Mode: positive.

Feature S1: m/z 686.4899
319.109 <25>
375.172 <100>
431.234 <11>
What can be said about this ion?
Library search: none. Candidate ion formulas, none certain: C41H69NO5P+ 0.33. Elutes at 788 s.

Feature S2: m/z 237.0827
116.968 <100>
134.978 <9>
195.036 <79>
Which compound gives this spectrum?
Likely calcium adduct ion: CaC8H21O3S+. Elutes at 796 s.

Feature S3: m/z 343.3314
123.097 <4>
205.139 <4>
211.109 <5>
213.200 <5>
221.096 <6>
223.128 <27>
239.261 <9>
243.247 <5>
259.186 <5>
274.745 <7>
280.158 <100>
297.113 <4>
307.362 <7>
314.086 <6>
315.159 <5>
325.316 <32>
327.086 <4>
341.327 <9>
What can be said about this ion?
Tentative composition C20H43N2O2+. A better scan would help confirm this. Some main peaks are unassigned, so the spectrum may be mixed. Elutes at 791 s.

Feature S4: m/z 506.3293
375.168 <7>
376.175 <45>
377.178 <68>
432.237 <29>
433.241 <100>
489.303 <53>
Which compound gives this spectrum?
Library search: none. Candidate ion formulas, none certain: C23H49NNaO9+ 0.08. Neutral losses: NH3 to 489.303. Elutes at 793 s.

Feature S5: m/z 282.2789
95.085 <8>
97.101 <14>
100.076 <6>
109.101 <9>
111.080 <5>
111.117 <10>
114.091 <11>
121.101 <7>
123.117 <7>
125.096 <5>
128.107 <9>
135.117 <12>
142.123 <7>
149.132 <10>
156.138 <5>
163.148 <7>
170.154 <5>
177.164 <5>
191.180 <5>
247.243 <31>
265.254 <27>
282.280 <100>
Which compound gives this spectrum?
Ion formula C18H36NO+; adduct and structure open. Likely class: Fatty Acyls. Elutes at 780 s.
Peaks:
  282.280 C18H36NO+ (precursor)
  170.154 C10H20NO+
  156.138 C9H18NO+
  149.132 C11H17+
  142.123 C8H16NO+
  135.117 C10H15+
  128.107 C7H14NO+
  125.096 C8H13O+
  123.117 C9H15+
  121.101 C9H13+
  114.091 C6H12NO+
  111.117 C8H15+
  111.080 C7H11O+
  109.101 C8H13+
  100.076 C5H10NO+
  97.101 C7H13+
  95.085 C7H11+

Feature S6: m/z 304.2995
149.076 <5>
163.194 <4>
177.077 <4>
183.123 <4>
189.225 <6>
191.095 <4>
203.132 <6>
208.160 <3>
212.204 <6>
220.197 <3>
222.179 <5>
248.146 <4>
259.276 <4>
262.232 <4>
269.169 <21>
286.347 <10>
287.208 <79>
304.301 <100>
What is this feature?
Ion formula C21H38N+; adduct and structure open. A better scan would help confirm this. Some main peaks are unassigned, so the spectrum may be mixed. Elutes at 822 s.

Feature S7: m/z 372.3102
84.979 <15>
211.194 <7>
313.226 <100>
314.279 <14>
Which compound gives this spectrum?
Ion formula C21H42NO4+; adduct and structure open. Elutes at 820 s.

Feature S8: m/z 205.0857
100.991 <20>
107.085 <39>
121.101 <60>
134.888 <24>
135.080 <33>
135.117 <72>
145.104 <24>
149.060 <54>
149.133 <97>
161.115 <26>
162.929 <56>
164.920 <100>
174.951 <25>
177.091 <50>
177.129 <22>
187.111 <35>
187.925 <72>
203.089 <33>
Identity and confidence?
Ion formula C12H13O3+; adduct and structure open. A better scan would help confirm this. Elutes at 812 s.

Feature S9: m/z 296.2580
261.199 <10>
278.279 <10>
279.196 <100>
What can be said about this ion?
Ion formula C18H34NO2+; adduct and structure open. A better scan would help confirm this. Some main peaks are unassigned, so the spectrum may be mixed. Elutes at 788 s.

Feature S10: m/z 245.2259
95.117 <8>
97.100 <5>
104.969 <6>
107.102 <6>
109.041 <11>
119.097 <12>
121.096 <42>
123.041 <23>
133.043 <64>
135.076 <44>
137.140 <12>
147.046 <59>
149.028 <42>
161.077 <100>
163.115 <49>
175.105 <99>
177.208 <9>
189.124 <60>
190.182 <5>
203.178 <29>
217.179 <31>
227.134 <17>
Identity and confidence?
Ion formula C18H29+; adduct and structure open. A better scan would help confirm this. Some main peaks are unassigned, so the spectrum may be mixed. Elutes at 811 s.

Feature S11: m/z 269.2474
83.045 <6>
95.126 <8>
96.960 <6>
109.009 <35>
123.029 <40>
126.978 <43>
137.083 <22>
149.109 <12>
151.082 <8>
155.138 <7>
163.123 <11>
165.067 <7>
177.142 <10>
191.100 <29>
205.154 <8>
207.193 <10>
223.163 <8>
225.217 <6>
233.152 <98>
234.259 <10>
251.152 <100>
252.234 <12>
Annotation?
Ion formula C17H33O2+; adduct and structure open. A better scan would help confirm this. Some main peaks are unassigned, so the spectrum may be mixed. Elutes at 799 s.

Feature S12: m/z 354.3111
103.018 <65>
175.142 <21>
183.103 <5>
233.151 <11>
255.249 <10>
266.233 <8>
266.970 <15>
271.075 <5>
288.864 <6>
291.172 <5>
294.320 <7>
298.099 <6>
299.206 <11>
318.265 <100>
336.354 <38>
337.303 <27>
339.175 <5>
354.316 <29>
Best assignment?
Likely siloxane background ion. A better scan would help confirm this. Elutes at 810 s.

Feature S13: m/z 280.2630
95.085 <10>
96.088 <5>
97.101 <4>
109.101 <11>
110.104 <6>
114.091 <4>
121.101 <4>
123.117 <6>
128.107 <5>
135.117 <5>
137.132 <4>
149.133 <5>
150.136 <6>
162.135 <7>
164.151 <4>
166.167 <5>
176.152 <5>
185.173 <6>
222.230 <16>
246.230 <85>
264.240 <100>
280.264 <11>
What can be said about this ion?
Ion formula C18H34NO+; adduct and structure open. A better scan would help confirm this. Some main peaks are unassigned, so the spectrum may be mixed. Elutes at 801 s.

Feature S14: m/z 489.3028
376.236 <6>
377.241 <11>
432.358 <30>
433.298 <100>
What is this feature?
Tentative composition C29H44O4P+. The selected precursor is its M+2 isotope peak. Elutes at 795 s.

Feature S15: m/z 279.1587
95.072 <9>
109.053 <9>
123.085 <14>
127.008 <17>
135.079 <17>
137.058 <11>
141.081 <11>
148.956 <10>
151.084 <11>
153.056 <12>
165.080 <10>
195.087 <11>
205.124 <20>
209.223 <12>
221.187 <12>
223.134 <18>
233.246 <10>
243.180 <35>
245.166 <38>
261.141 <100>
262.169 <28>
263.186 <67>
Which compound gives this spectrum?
Ion formula C16H23O4+; adduct and structure open. A better scan would help confirm this. Some main peaks are unassigned, so the spectrum may be mixed. Elutes at 782 s.

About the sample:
Source: Homo sapiens
MS platform: LTQ Orbitrap Velos
Preparation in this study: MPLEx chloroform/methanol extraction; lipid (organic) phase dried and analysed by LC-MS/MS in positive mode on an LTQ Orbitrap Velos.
Material: Calu-3 2B4 cells
Time: 7 hours
Treatment: MERS-CoV delta4b mutant infection
Method: lipidomics, positive mode
Title: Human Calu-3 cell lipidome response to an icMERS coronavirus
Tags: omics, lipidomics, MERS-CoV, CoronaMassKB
